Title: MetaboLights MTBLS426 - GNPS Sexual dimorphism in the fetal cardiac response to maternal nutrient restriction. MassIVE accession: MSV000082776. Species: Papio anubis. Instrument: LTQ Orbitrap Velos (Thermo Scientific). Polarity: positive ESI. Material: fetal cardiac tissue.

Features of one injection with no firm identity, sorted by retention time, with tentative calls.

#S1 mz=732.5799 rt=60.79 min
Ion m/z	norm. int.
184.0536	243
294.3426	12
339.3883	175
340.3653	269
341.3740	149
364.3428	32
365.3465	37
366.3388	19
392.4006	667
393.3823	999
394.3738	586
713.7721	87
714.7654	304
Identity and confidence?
Best ion formula, uncertain: C41H81NO7P+. The selected precursor is its M+2 isotope peak.

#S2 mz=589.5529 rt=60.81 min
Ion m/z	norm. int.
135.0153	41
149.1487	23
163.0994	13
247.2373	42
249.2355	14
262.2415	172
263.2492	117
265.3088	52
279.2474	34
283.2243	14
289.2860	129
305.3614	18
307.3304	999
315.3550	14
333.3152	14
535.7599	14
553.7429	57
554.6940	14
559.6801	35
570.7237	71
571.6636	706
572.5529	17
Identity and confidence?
The ion is C39H73O3+. A better scan would help confirm this. Some main peaks are unassigned, so the spectrum may be mixed.

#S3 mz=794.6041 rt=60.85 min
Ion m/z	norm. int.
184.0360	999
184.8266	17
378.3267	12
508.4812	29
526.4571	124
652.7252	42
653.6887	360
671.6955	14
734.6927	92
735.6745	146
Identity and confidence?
A weak lead: PC O-38:5, C46H84NO7P, [M+H]+. Confidence 0.61.
Peak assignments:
- 184.0360 C4H11NO5P+

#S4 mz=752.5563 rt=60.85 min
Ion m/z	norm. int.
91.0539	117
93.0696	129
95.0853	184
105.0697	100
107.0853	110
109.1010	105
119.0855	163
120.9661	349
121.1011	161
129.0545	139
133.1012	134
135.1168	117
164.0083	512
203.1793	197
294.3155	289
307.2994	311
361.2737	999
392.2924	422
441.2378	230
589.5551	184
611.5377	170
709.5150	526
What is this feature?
A weak lead: PE O-38:5, C43H78NO7P, [M+H]+. Confidence 0.53.
Peak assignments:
- 91.0539 C7H7+
- 93.0696 C7H9+
- 95.0853 C7H11+
- 105.0697 C8H9+
- 107.0853 C8H11+
- 109.1010 C8H13+
- 119.0855 C9H11+
- 121.1011 C9H13+
- 129.0545 C6H9O3+
- 133.1012 C10H13+
- 135.1168 C10H15+
- 203.1793 C15H23+
- 294.3155 C20H40N+
- 307.2994 C21H39O+
- 361.2737 C23H37O3+
- 441.2378 C23H38O6P+
- 589.5551 C39H73O3+
- 611.5377 C41H71O3+
- 709.5150 C41H74O7P+ loss of C2H5N

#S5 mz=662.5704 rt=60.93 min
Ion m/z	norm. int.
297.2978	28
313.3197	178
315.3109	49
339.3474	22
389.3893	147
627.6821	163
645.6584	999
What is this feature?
Likely inorganic or metal-containing ion. Confidence 0.80.

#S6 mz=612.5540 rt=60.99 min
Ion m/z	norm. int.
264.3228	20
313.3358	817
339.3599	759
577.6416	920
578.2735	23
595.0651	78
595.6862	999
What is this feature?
Best ion formula, uncertain: C37H74NO5+. A better scan would help confirm this. Some main peaks are unassigned, so the spectrum may be mixed.

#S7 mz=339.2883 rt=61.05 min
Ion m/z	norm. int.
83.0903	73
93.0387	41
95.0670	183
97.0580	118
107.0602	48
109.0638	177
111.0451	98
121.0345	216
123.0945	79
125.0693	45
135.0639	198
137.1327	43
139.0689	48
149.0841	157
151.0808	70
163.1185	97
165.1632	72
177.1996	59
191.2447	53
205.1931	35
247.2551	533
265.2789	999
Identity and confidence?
The ion is C21H39O3+. A better scan would help confirm this. Some main peaks are unassigned, so the spectrum may be mixed.

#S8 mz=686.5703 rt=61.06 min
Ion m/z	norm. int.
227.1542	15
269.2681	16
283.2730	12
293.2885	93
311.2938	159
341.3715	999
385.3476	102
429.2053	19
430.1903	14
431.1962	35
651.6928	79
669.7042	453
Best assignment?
The ion is C43H76NO5+. A better scan would help confirm this. Some main peaks are unassigned, so the spectrum may be mixed.

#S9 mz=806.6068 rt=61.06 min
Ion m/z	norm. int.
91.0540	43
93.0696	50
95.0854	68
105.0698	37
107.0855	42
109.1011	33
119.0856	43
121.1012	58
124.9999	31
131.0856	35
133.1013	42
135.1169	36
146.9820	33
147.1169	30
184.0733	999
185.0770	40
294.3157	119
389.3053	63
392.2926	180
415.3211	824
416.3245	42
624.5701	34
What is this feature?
Best ion formula, uncertain: C47H85NO7P+. Confidence 0.69.
Peak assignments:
- 91.0540 C7H7+
- 93.0696 C7H9+
- 95.0854 C7H11+
- 107.0855 C8H11+
- 119.0856 C9H11+
- 121.1012 C9H13+
- 133.1013 C10H13+
- 184.0733 C5H15NO4P+
- 294.3157 C20H40N+
- 389.3053 C25H41O3+
- 415.3211 C27H43O3+

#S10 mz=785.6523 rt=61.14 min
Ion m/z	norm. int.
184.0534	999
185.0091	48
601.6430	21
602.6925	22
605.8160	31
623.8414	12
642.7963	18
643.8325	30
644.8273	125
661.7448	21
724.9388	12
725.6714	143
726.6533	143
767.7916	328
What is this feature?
Best ion formula, uncertain: C45H90N2O6P+. A better scan would help confirm this.

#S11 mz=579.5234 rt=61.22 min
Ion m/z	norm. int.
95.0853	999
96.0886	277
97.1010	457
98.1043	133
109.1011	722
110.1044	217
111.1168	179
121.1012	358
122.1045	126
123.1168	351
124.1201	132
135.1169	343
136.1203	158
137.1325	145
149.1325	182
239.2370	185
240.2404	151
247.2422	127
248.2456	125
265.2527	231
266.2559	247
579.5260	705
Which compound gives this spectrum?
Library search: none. Candidate ion formulas, none certain: C39H67N2O+, score 0.14. Low-mass fragments fit 149.1325 C11H17+, 137.1325 C10H17+, 135.1169 C10H15+, 123.1168 C9H15+, 121.1012 C9H13+, 111.1168 C8H15+, 109.1011 C8H13+, 97.1010 C7H13+, 95.0853 C7H11+.

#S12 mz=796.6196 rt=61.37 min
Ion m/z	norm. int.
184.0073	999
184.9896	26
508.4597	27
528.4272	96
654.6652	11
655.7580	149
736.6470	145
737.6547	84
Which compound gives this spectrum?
A weak lead: PC 38:2, C46H88NO8P, [M+H-H2O]+. Confidence 0.60.

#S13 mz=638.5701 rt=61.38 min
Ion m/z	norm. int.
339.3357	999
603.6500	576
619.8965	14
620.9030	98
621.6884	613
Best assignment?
The ion is C39H76NO5+. A better scan would help confirm this. Some main peaks are unassigned, so the spectrum may be mixed.

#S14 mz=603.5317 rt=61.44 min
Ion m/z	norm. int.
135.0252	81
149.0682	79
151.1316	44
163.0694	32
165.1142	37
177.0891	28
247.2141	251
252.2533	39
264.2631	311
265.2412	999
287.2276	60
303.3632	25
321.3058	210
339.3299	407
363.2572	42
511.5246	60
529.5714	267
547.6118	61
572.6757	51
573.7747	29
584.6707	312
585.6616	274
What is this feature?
The ion is C39H71O4+. A better scan would help confirm this. Some main peaks are unassigned, so the spectrum may be mixed.

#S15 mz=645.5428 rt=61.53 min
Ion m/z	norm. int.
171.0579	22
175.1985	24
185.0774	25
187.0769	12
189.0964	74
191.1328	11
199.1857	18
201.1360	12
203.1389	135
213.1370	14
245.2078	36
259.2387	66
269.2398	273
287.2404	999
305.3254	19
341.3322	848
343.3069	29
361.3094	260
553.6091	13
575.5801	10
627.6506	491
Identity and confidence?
The ion is C41H73O5+. A better scan would help confirm this. Some main peaks are unassigned, so the spectrum may be mixed.
